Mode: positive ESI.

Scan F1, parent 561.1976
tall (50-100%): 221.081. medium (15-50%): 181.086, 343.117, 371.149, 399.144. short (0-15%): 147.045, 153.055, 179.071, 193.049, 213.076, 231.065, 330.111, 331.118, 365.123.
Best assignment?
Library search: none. Formula candidates: C28H33O12+ 0.84. Assuming C28H33O12+: main product ions: 399.144 C22H23O7+, 371.149 C21H23O6+, 365.123 C18H21O8+, 343.117 C19H19O6+, 331.118 C18H19O6+, 231.065 C13H11O4+, 221.081 C12H13O4+, 213.076 C10H13O5+, 193.049 C10H9O4+, 181.086 C10H13O3+, 179.071 C10H11O3+, 147.045 C9H7O2+. Losses from the precursor: C6H10O5 to 399.144. Retention 4.9 min.

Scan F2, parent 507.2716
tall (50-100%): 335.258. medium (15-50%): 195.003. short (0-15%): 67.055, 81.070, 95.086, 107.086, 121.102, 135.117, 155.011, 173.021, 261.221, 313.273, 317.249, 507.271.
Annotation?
Probably LPG 18:3, C24H43O9P, as [M+H]+. Retention 6.7 min.
Peaks: 507.271 C24H44O9P+ precursor; 335.258 C21H35O3+; 317.249 C21H33O2+; 313.273 C19H37O3+; 261.221 C18H29O+; 173.021 C3H10O6P+; 155.011 C3H8O5P+; 135.117 C10H15+; 121.102 C9H13+; 107.086 C8H11+; 95.086 C7H11+; 81.070 C6H9+; 67.055 C5H7+

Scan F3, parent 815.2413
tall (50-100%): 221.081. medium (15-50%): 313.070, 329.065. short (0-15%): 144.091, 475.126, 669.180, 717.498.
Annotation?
Ion formula probably C39H43O19+. This scan alone may not settle the call. Retention 5.8 min.
Peaks: 669.180 C33H33O15+; 329.065 C17H13O7+; 313.070 C17H13O6+; 221.081 C12H13O4+

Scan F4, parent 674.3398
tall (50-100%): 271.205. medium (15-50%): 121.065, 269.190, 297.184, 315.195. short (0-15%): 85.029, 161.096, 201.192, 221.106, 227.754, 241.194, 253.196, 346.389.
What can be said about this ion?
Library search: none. Formula candidates: C32H52NO14+ 0.42. Fragments with one fitting formula: 121.065 C8H9O+, 85.029 C4H5O2+. Retention 5.8 min.

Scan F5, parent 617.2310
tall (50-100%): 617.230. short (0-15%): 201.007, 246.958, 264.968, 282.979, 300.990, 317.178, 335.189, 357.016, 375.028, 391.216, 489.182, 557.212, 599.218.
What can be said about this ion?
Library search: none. Formula candidates: C26H41N4O9S2+ 0.30. Losses from the precursor: C2H4O2 to 557.212. Retention 8.5 min.

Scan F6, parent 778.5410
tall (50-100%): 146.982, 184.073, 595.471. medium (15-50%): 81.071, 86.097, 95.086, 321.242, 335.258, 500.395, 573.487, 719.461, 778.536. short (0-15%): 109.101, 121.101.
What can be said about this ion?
Likely formula C44H76NO8P ([M+H]+, ion C44H77NO8P+). Likely class: Glycerophospholipids. This scan alone may not settle the call. Retention 8.2 min.
Peaks: 778.536 C44H77NO8P+ precursor; 573.487 C37H65O4+; 335.258 C21H35O3+; 321.242 C20H33O3+; 184.073 C5H15NO4P+; 121.101 C9H13+; 109.101 C8H13+; 95.086 C7H11+; 86.097 C5H12N+; 81.071 C6H9+

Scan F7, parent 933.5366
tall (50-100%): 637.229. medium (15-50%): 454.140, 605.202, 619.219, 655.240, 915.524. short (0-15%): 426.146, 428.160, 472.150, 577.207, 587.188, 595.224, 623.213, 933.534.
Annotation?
Likely formula C55H72N4O9 ([M+H]+, ion C55H73N4O9+). Retention 8.1 min.
Peaks: 933.534 C55H73N4O9+ precursor; 915.524 C55H71N4O8+; 655.240 C35H35N4O9+; 637.229 C35H33N4O8+; 623.213 C34H31N4O8+; 619.219 C35H31N4O7+; 605.202 C34H29N4O7+; 587.188 C31H29N3O9+•; 577.207 C33H29N4O6+; 472.150 C26H22N3O6+; 454.140 C26H20N3O5+; 428.160 C25H22N3O4+; 426.146 C25H20N3O4+

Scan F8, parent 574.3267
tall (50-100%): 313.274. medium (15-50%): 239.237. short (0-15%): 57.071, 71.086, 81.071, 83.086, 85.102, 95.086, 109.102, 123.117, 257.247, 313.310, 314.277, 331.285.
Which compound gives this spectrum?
Tentatively the lipid SQMG 16:0 (C25H48O11S, [M+NH4]+). Retention 6.9 min.
Peaks: 331.285 C19H39O4+; 313.310 C20H41O2+; 313.274 C19H37O3+; 257.247 C16H33O2+; 239.237 C16H31O+; 123.117 C9H15+; 109.102 C8H13+; 95.086 C7H11+; 85.102 C6H13+; 83.086 C6H11+; 81.071 C6H9+; 71.086 C5H11+; 57.071 C4H9+

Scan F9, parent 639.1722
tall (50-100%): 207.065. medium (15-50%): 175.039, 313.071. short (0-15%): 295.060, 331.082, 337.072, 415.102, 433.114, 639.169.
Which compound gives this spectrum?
Tentatively COc1cc(C=CC(=O)OC2C(c3c(O)cc4oc(-c5ccc(O)cc5)cc(=O)c4c3O)OC(CO)C(O)C2O)cc(OC)c1O or a related isomer (C32H30O14, [M+H]+). Likely class: Flavonoids. Retention 5.7 min.
Peaks: 639.169 C32H31O14+ precursor; 331.082 C17H15O7+; 313.071 C17H13O6+; 207.065 C11H11O4+; 175.039 C10H7O3+
Possible structures for C32H30O14 [M+H]+ (probability): COc1cc(C=CC(=O)OC2C(c3c(O)cc4oc(-c5ccc(O)cc5)cc(=O)c4c3O)OC(CO)C(O)C2O)cc(OC)c1O 35%; COc1cc(C=CC(=O)Oc2cc3oc(-c4ccc(O)cc4)cc(=O)c3c(O)c2C2OC(CO)C(O)C(O)C2O)cc(OC)c1O 4%; COc1cc(C=CC(=O)OCC2OC(c3c(O)cc4oc(-c5ccc(O)cc5)cc(=O)c4c3O)C(O)C(O)C2O)cc(OC)c1O (in silico) 3%; not listed 58%

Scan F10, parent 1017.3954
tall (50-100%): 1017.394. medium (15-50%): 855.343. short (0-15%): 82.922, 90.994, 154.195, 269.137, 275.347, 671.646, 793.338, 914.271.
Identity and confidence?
Ion formula probably C50H65O22+. This ion alone may not settle the call. Retention 5.0 min.

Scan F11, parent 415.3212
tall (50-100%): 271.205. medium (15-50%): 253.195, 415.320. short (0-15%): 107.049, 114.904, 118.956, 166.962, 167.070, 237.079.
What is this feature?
Likely formula C27H42O3 ([M+H]+, ion C27H43O3+). Likely class: Prenol lipids. Retention 5.7 min.
Peaks: 415.320 C27H43O3+ precursor; 271.205 C19H27O+; 253.195 C19H25+; 167.070 C9H11O3+; 107.049 C7H7O+
Possible structures (probability): diosgenin, CC1CCC2(OC1)OC1CC3C4CC=C5CC(O)CCC5(C)C4CCC3(C)C1C2C as [M+H]+ 49%; Chlorogenin, CC1CCC2(OC1)OC1CC3C4CC(O)C5CC(O)CCC5(C)C4CCC3(C)C1C2C as [M+H-H2O]+ 10%; Gitogenin, CC1CCC2(OC1)OC1CC3C4CCC5CC(O)C(O)CC5(C)C4CCC3(C)C1C2C as [M+H-H2O]+ 7%; not listed 34%

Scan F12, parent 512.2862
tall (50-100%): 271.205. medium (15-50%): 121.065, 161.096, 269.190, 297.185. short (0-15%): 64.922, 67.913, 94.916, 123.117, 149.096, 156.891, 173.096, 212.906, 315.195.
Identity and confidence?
Likely formula C26H38O9 ([M+NH4]+, ion C26H42NO9+). Retention 6.2 min.
Peaks: 315.195 C20H27O3+; 271.205 C19H27O+; 269.190 C19H25O+; 173.096 C12H13O+; 161.096 C11H13O+; 149.096 C10H13O+; 121.065 C8H9O+

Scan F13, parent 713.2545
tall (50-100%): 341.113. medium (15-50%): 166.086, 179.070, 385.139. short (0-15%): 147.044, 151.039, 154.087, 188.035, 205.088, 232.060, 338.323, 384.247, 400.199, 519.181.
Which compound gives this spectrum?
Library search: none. Formula candidates: C35H41N2O14+ 0.11. Fragments with one fitting formula: 154.087 C8H12NO2+. Retention 4.9 min.

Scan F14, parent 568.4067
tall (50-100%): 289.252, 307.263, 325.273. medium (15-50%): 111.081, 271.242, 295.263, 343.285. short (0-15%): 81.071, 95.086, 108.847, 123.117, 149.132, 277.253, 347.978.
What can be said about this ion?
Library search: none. Formula: undetermined. Fragments with one fitting formula: 149.132 C11H17+, 123.117 C9H15+, 111.081 C7H11O+, 95.086 C7H11+, 81.071 C6H9+. Retention 5.3 min.

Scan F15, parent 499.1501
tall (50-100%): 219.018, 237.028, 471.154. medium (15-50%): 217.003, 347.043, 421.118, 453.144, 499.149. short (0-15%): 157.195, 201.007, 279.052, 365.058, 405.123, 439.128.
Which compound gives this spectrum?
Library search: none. Formula: undetermined. Losses from the precursor: CH2O2 to 453.144. Fragments with one fitting formula: 157.195 C11H25+. Retention 5.8 min.

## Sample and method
Species: Phoenix dactylifera
MS platform: Orbitrap Fusion
Study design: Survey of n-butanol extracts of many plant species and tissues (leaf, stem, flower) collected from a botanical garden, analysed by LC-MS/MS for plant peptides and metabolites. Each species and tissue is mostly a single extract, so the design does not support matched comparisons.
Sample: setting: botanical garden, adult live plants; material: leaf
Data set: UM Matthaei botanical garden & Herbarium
